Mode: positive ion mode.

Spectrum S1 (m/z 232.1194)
83.0610, 422 C4H7N2+ (loss of C7H7N3O)
107.0620, 141
110.0729, 57
112.0878, 33
124.0888, 30
137.0833, 31
148.0889, 217
149.0724, 43 C8H9N2O+ (loss of C3H5N3)
149.0840, 71
150.0662, 1000 C7H8N3O+ (loss of C4H6N2)
150.1047, 67
151.0702, 102
151.1000, 66
175.0998, 50
189.1158, 32
190.1106, 54
192.1265, 31
Call: Best ion formula, uncertain: C11H14N5O+. This ion alone may not settle the call. Eluted at 6.2 min.

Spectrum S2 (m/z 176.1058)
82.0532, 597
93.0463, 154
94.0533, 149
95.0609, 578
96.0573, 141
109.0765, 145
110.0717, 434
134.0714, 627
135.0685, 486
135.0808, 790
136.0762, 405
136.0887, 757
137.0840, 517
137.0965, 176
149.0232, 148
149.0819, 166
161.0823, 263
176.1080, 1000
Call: Small ions: 137.0965 C9H13O+, 136.0762 C8H10NO+, 135.0808 C9H11O+, 134.0714 C7H8N3+, 110.0717 C5H8N3+, 109.0765 C6H9N2+. Possible markers: 136.0762 (tyrosine immonium), 110.0717 (histidine immonium). Eluted at 6.2 min.

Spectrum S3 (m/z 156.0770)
87.0559, 89 C3H7N2O+ (loss of C3H3NO)
97.0764, 58 C5H9N2+ (loss of CHNO2)
98.0479, 521
102.0917, 55
110.0716, 1000 C5H8N3+ histidine immonium
111.0762, 65
111.0932, 32
112.0873, 42 C5H10N3+ (loss of CO2)
114.0665, 118 C4H8N3O+ (loss of C2H2O)
114.1029, 42
115.9644, 32
139.0741, 395 C6H9N3O+•
Call: [M+H]+ of C6H9N3O2, probably histidine, NC(Cc1c[nH]cn1)C(=O)O. Eluted at 6.3 min.
Chance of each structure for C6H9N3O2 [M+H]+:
histidine, NC(Cc1c[nH]cn1)C(=O)O 75%
something else 25%

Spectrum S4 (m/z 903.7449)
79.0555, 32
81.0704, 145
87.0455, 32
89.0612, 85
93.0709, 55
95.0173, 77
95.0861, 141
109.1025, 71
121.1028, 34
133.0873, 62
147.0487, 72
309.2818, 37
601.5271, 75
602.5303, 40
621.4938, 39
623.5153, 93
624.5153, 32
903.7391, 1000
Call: Ion formula C57H100NaO6+; adduct and structure open. This ion alone may not settle the call. Eluted at 6.3 min.

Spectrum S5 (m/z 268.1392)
81.0711, 221 C6H9+ (loss of C4H13NO7)
83.0867, 111 C6H11+ (loss of C4H11NO7)
89.0602, 628 C4H9O2+ (loss of C6H13NO5)
95.0866, 151 C7H11+ (loss of C3H11NO7)
98.9846, 1000
109.1027, 180
110.0723, 61
133.0863, 386 C6H13O3+ (loss of C4H9NO4)
153.0919, 61 C9H13O2+ (loss of CH9NO5)
157.0083, 90
171.0820, 60
185.0011, 319
195.1227, 871 C8H19O5+ (loss of C2H3NO2)
199.1142, 108
213.1300, 73
223.1206, 270
225.1298, 70
227.1467, 182
Call: Best ion formula, uncertain: C10H22NO7+. The call may need more than this one scan. Eluted at 6.3 min.

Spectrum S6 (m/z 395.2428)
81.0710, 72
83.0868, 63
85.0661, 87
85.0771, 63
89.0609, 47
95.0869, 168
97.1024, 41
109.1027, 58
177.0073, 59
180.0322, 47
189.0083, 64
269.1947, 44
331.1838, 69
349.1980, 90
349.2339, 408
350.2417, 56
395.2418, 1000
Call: Best ion formula, uncertain: C22H35O6+. This scan alone may not settle the call. Eluted at 6.3 min.

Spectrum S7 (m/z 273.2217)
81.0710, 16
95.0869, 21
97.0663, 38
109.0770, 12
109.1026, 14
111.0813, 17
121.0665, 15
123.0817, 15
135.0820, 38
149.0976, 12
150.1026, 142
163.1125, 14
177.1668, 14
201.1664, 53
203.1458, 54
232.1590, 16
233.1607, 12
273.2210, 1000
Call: Likely formula C19H28O ([M+H]+, ion C19H29O+). Eluted at 6.3 min.

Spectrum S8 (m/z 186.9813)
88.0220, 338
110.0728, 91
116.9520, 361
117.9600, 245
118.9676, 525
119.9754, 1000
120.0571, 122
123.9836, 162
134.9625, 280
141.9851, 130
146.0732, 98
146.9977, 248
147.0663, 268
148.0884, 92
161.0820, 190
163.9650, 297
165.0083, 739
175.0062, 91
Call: Reads as inorganic or metal-containing ion. This scan alone may not settle the call. Eluted at 6.3 min.

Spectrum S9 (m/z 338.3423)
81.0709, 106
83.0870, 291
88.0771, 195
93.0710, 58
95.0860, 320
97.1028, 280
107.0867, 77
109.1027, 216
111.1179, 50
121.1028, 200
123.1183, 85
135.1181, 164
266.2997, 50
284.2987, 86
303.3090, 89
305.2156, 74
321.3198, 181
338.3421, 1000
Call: Ion formula C22H44NO+; adduct and structure open. This scan alone may not settle the call. Eluted at 6.3 min.

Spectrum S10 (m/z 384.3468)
81.0713, 198
83.0870, 288
87.0455, 195
95.0871, 263
97.1017, 321 C7H13+
109.1025, 206 C8H13+
111.0817, 106 C7H11O+
111.1180, 112 C8H15+
121.1021, 146 C9H13+
123.1181, 78
128.1080, 76 C7H14NO+
135.1184, 227
149.1338, 110 C11H17+
303.3078, 88
321.3202, 226
338.3420, 1000 C22H44NO+ (loss of CH2O2)
339.3448, 323
367.3593, 151
Call: Likely formula C23H45NO3 ([M+H]+, ion C23H46NO3+). This scan alone may not settle the call. Eluted at 6.3 min.

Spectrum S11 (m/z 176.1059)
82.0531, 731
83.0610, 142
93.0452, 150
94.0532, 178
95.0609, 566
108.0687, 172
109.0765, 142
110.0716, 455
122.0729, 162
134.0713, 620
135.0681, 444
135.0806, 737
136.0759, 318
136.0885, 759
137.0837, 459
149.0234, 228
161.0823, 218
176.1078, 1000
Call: Small ions: 134.0713 C7H8N3+, 110.0716 C5H8N3+, 109.0765 C6H9N2+. Possible markers: 110.0716 (histidine immonium). Eluted at 6.3 min.

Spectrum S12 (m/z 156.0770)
87.0559, 97 C3H7N2O+ (loss of C3H3NO)
97.0764, 66 C5H9N2+ (loss of CHNO2)
98.0479, 609
102.0916, 55
110.0716, 1000 C5H8N3+ histidine immonium
111.0761, 71
111.0931, 34
112.0874, 45 C5H10N3+ (loss of CO2)
114.0665, 134 C4H8N3O+ (loss of C2H2O)
114.1029, 43
139.0741, 441 C6H9N3O+•
140.0776, 34
Call: [M+H]+ of C6H9N3O2, probably histidine, NC(Cc1c[nH]cn1)C(=O)O. Eluted at 6.4 min.
Chance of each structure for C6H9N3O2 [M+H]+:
histidine, NC(Cc1c[nH]cn1)C(=O)O 75%
something else 25%

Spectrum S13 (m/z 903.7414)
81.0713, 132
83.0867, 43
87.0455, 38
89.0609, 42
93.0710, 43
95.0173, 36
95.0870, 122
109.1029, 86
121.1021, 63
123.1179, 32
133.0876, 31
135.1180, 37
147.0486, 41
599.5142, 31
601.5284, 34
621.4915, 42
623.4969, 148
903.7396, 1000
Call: Ion formula C57H100NaO6+; adduct and structure open. This scan alone may not settle the call. Eluted at 6.4 min.

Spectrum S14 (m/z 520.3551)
251.0465, 395 C12H12O4P+
252.0498, 60
307.1092, 568 C16H20O4P+
308.1125, 113
363.1717, 1000 C20H28O4P+ (loss of C10H23N)
364.1750, 255
365.1775, 31
419.2343, 395 C24H36O4P+ (loss of C6H15N)
420.2378, 128
475.2967, 190 C28H44O4P+ (loss of C2H7N)
476.3000, 77
520.3542, 75 precursor
Call: Tentatively bis(2,4-ditert-butylphenyl) ethyl phosphate, CCOP(=O)(Oc1ccc(C(C)(C)C)cc1C(C)(C)C)Oc1ccc(C(C)(C)C)cc1C(C)(C)C (C30H47O4P, [M+NH4]+). Eluted at 6.4 min.
Chance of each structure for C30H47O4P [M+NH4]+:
bis(2,4-ditert-butylphenyl) ethyl phosphate, CCOP(=O)(Oc1ccc(C(C)(C)C)cc1C(C)(C)C)Oc1ccc(C(C)(C)C)cc1C(C)(C)C 67%
something else 33%

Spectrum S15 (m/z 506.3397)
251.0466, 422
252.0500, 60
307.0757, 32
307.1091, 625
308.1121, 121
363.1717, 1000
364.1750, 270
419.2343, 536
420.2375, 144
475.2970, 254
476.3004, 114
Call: Formula candidates: C29H49NO4P+, score 0.23. Losses from the precursor: CH5N to 475.2970. Eluted at 6.4 min.

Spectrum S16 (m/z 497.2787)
385.1597, 26
441.2160, 203 C20H33N4O5S+ (loss of C4H8)
442.2208, 73
443.2326, 19 C20H35N4O5S+ (loss of C4H6)
497.2791, 1000 precursor
Call: Tentatively Cc1c(C)c(S(=O)(=O)NC(N)=NCCCC(N)C(=O)OC(C)(C)C)c(C)c2c1OC(C)(C)CC2 (C24H40N4O5S, [M+H]+). This scan alone may not settle the call. Eluted at 6.4 min.
Chance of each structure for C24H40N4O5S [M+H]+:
Cc1c(C)c(S(=O)(=O)NC(N)=NCCCC(N)C(=O)OC(C)(C)C)c(C)c2c1OC(C)(C)CC2 65%
something else 35%

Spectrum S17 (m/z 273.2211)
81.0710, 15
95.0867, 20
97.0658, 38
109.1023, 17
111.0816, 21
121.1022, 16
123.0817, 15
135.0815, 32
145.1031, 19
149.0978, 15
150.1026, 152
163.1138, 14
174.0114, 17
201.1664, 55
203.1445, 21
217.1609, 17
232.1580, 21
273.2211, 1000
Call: Likely formula C19H28O ([M+H]+, ion C19H29O+). Eluted at 6.5 min.

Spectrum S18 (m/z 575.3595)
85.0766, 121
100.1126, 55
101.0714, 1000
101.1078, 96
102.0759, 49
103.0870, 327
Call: Small ions: 103.0870 C4H11N2O+, 101.1078 C5H13N2+, 101.0714 C4H9N2O+, 100.1126 C6H14N+, 85.0766 C4H9N2+. Eluted at 6.5 min.

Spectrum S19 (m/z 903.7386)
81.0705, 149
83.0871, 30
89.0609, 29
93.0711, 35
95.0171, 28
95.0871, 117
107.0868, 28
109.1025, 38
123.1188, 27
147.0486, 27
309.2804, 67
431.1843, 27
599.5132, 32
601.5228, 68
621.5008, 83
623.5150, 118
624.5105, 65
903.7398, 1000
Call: Ion formula C57H100NaO6+; adduct and structure open. This scan alone may not settle the call. Eluted at 6.5 min.

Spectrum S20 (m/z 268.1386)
81.0711, 162 C6H9+ (loss of C4H13NO7)
83.0867, 68 C6H11+ (loss of C4H11NO7)
89.0602, 439 C4H9O2+ (loss of C6H13NO5)
95.0869, 172
97.1027, 94
98.9846, 858
110.0726, 64
121.1027, 85
123.1183, 76
133.0861, 312 C6H13O3+ (loss of C4H9NO4)
157.0072, 68
177.1145, 93
185.0033, 229
195.1228, 1000 C8H19O5+ (loss of C2H3NO2)
196.1291, 76
205.1086, 65 C9H17O5+ (loss of CH5NO2)
223.1212, 412
251.2043, 69
Call: Best ion formula, uncertain: C10H22NO7+. The call may need more than this one scan. Eluted at 6.5 min.

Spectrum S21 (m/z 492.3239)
251.0465, 447 C12H12O4P+
252.0496, 62
307.1091, 619 C16H20O4P+ (loss of C12H27N)
308.1124, 126
363.1716, 1000 C20H28O4P+ (loss of C8H19N)
364.1750, 263
419.2342, 385 C24H36O4P+ (loss of C4H11N)
420.2375, 129
475.2968, 146 C28H44O4P+ (loss of NH3)
476.3004, 66
Call: Tentatively bis(2,4-ditert-butylphenyl) hydrogen phosphate, CC(C)(C)c1ccc(OP(=O)(O)Oc2ccc(C(C)(C)C)cc2C(C)(C)C)c(C(C)(C)C)c1 (C28H43O4P, [M+NH4]+). Class: Organic phosphoric acids and derivatives. Eluted at 6.5 min.
Chance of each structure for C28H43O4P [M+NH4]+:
bis(2,4-ditert-butylphenyl) hydrogen phosphate, CC(C)(C)c1ccc(OP(=O)(O)Oc2ccc(C(C)(C)C)cc2C(C)(C)C)c(C(C)(C)C)c1 64%
bis(2,6-ditert-butylphenyl) hydrogen phosphate, CC(C)(C)c1cccc(C(C)(C)C)c1OP(=O)(O)Oc1c(C(C)(C)C)cccc1C(C)(C)C 4%
bis(3,5-ditert-butylphenyl) hydrogen phosphate, CC(C)(C)c1cc(OP(=O)(O)Oc2cc(C(C)(C)C)cc(C(C)(C)C)c2)cc(C(C)(C)C)c1 3%
something else 29%

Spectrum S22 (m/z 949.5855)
251.0466, 443 C12H12O4P+
252.0498, 58
307.0757, 31
307.1090, 602
308.1120, 109
363.1093, 31
363.1716, 1000
364.1751, 240
419.2344, 440
420.2374, 120
475.2963, 165
476.2997, 49
Call: Best ion formula, uncertain: C56H87O8P2+. Eluted at 6.5 min.
Chance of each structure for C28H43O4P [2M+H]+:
bis(2,4-ditert-butylphenyl) hydrogen phosphate, CC(C)(C)c1ccc(OP(=O)(O)Oc2ccc(C(C)(C)C)cc2C(C)(C)C)c(C(C)(C)C)c1 30%
something else 70%

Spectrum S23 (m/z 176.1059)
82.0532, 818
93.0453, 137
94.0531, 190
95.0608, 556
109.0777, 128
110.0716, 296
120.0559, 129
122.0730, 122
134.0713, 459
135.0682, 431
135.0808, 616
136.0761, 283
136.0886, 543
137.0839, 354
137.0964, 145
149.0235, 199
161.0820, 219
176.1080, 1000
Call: Small ions: 136.0761 C8H10NO+, 135.0808 C9H11O+, 134.0713 C7H8N3+, 120.0559 C6H6N3+, 110.0716 C5H8N3+. Possible markers: 136.0761 (tyrosine immonium), 110.0716 (histidine immonium). Eluted at 6.5 min.

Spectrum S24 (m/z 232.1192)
83.0618, 411
107.0607, 167 C6H7N2+ (loss of C5H7N3O)
109.0774, 67 C6H9N2+ (loss of C5H5N3O)
110.0729, 75
112.0884, 34
122.0728, 66
124.0885, 75
136.0880, 35
148.0869, 273 C8H10N3+ (loss of C3H4N2O)
149.0841, 90
150.0662, 1000 C7H8N3O+ (loss of C4H6N2)
151.0720, 96
151.0995, 76
167.0087, 84
175.1003, 68
188.0958, 76
189.1156, 63
190.1114, 97
Call: Best ion formula, uncertain: C11H14N5O+. This ion alone may not settle the call. Eluted at 6.5 min.

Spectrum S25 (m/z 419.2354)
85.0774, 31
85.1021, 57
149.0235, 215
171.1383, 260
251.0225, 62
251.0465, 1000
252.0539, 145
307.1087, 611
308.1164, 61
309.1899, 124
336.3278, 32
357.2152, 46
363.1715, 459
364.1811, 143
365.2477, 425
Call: Best ion formula, uncertain: C24H36O4P+. Eluted at 6.6 min.

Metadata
Listed for the study as a whole: Homo sapiens, environmental samples
Mass spectrometer: Orbitrap (Q-Exactive)
Study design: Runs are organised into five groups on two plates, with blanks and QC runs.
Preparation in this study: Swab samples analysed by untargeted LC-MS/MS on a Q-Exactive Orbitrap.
Sample: material: swab
Repository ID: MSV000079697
